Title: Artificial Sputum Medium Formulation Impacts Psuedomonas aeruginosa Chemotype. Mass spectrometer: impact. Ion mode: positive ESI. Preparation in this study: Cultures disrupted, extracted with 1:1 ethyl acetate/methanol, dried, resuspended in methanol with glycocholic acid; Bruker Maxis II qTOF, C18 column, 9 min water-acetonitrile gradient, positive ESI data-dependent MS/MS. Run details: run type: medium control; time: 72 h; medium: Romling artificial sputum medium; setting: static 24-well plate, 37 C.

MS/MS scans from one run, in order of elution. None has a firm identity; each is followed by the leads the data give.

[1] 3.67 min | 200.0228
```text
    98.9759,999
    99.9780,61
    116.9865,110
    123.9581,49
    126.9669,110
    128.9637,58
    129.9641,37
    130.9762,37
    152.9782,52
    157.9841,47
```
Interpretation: Reads as inorganic or metal-containing ion.

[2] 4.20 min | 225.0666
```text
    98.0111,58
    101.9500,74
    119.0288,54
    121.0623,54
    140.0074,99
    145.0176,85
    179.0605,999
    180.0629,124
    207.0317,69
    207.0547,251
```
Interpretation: [M+H]+ of C13H8N2O2; best candidate, uncertain: phenazine-1-carboxylic acid, O=C(O)c1cccc2nc3ccccc3nc12. Likely class: Diazanaphthalenes.
Ranked candidates for C13H8N2O2 [M+H]+: phenazine-1-carboxylic acid, O=C(O)c1cccc2nc3ccccc3nc12, p=64%; phenazine-2-carboxylic acid, O=C(O)c1ccc2nc3ccccc3nc2c1, p=5%; something else, p=31%
Peak formulas, by exact mass: m/z 179.0605 C12H7N2+ loss of CH2O2; m/z 207.0547 C13H7N2O+ loss of H2O

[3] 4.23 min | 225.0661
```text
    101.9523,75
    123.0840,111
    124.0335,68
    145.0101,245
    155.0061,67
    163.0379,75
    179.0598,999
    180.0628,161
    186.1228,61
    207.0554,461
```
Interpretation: [M+H]+ of C13H8N2O2; best candidate, uncertain: phenazine-1-carboxylic acid, O=C(O)c1cccc2nc3ccccc3nc12. Likely class: Diazanaphthalenes.
Ranked candidates for C13H8N2O2 [M+H]+: phenazine-1-carboxylic acid, O=C(O)c1cccc2nc3ccccc3nc12, p=64%; phenazine-2-carboxylic acid, O=C(O)c1ccc2nc3ccccc3nc2c1, p=7%; something else, p=29%
Peak formulas, by exact mass: m/z 179.0598 C12H7N2+ loss of CH2O2; m/z 207.0554 C13H7N2O+ loss of H2O

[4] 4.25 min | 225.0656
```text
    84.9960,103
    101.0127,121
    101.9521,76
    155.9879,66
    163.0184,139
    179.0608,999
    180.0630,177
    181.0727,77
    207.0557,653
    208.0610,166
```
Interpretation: [M+H]+ of C13H8N2O2; best candidate, uncertain: phenazine-1-carboxylic acid, O=C(O)c1cccc2nc3ccccc3nc12. Likely class: Diazanaphthalenes. This scan alone may not settle the call.
Ranked candidates for C13H8N2O2 [M+H]+: phenazine-1-carboxylic acid, O=C(O)c1cccc2nc3ccccc3nc12, p=60%; phenazine-2-carboxylic acid, O=C(O)c1ccc2nc3ccccc3nc2c1, p=6%; something else, p=34%
Peak formulas, by exact mass: m/z 179.0608 C12H7N2+ loss of CH2O2; m/z 207.0557 C13H7N2O+ loss of H2O

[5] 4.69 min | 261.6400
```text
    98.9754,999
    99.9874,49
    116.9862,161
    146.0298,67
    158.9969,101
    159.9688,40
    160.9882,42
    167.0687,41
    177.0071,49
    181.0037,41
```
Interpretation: Reads as inorganic or metal-containing ion.

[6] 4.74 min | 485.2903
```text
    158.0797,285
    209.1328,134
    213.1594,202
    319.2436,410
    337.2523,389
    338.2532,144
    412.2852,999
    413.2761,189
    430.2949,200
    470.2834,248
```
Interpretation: No confident match or formula.

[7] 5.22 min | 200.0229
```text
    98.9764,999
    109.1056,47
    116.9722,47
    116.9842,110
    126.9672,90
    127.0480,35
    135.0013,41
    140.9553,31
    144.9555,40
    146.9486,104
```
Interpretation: Reads as inorganic or metal-containing ion.

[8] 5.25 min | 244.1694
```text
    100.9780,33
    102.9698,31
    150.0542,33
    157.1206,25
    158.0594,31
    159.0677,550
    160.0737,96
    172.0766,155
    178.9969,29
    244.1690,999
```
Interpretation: Ion C16H22NO+, likely [M+H]+ of C16H21NO; structure open. This scan alone may not settle the call.
Ranked candidates for C16H21NO [M+H]+: HHQ, CCCCCCCc1cc(=O)c2ccccc2[nH]1, p=18%; 2-(5-methylhexyl)-1H-quinolin-4-one, CC(C)CCCCc1cc(=O)c2ccccc2[nH]1, p=16%; something else, p=66%
Peak formulas, by exact mass: m/z 158.0594 C10H8NO+ loss of C6H14; m/z 159.0677 C10H9NO+•; m/z 172.0766 C11H10NO+ loss of C5H12; m/z 244.1690 precursor

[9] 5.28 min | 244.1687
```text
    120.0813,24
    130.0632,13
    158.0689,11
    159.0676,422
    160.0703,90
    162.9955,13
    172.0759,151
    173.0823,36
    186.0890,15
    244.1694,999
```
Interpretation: Tentatively HHQ, CCCCCCCc1cc(=O)c2ccccc2[nH]1 or a related isomer (C16H21NO, [M+H]+). This scan alone may not settle the call.
Ranked candidates for C16H21NO [M+H]+: HHQ, CCCCCCCc1cc(=O)c2ccccc2[nH]1, p=39%; 2-(5-methylhexyl)-1H-quinolin-4-one, CC(C)CCCCc1cc(=O)c2ccccc2[nH]1, p=19%; something else, p=42%
Peak formulas, by exact mass: m/z 120.0813 C8H10N+; m/z 159.0676 C10H9NO+•; m/z 172.0759 C11H10NO+ loss of C5H12; m/z 244.1694 precursor

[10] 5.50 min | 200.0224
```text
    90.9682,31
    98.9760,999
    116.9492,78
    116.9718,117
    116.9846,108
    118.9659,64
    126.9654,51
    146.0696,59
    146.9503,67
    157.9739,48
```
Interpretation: Reads as inorganic or metal-containing ion.

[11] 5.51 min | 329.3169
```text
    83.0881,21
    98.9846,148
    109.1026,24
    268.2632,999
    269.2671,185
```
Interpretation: Tentatively N,N-dimethyl-3-(tetradecanoylamino)propan-1-amine oxide, CCCCCCCCCCCCCC(=O)NCCC[N+](C)(C)[O-] or a related isomer (C19H40N2O2, [M+H]+).
Ranked candidates for C19H40N2O2 [M+H]+: N,N-dimethyl-3-(tetradecanoylamino)propan-1-amine oxide, CCCCCCCCCCCCCC(=O)NCCC[N+](C)(C)[O-], p=69%; something else, p=31%
Peak formulas, by exact mass: m/z 268.2632 C17H34NO+ loss of C2H7NO

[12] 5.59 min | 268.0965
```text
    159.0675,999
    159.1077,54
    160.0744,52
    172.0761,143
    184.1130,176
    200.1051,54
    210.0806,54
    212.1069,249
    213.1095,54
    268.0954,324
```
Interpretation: The ion is C16H14NO3+.
Ranked candidates: Coumarin 343, O=C(O)c1cc2cc3c4c(c2oc1=O)CCCN4CCC3 as [M+H-H2O]+, p=30%; Cc1cc(=O)oc2c1c(=O)n1c3c(cccc23)CCC1 as [M+H]+, p=3%; something else, p=67%
Peak formulas, by exact mass: m/z 159.0675 C10H9NO+•; m/z 172.0761 C11H10NO+ loss of C5H4O2; m/z 184.1130 C13H14N+ loss of C3O3; m/z 212.1069 C14H14NO+ loss of C2O2; m/z 268.0954 precursor

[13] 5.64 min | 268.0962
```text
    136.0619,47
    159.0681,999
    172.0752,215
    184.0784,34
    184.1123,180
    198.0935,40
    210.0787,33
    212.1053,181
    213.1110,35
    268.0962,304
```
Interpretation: The ion is C16H14NO3+.
Ranked candidates: Coumarin 343, O=C(O)c1cc2cc3c4c(c2oc1=O)CCCN4CCC3 as [M+H-H2O]+, p=30%; Cc1cc(=O)oc2c1c(=O)n1c3c(cccc23)CCC1 as [M+H]+, p=3%; something else, p=67%
Peak formulas, by exact mass: m/z 159.0681 C10H9NO+•; m/z 172.0752 C11H10NO+ loss of C5H4O2; m/z 184.1123 C13H14N+ loss of C3O3; m/z 268.0962 precursor

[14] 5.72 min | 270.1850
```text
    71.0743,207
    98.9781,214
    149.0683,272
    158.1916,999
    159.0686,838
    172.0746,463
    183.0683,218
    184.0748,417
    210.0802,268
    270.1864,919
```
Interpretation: Unassigned.

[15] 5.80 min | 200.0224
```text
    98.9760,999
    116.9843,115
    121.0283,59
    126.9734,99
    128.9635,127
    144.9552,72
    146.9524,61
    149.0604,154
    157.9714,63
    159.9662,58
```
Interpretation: Reads as inorganic or metal-containing ion.
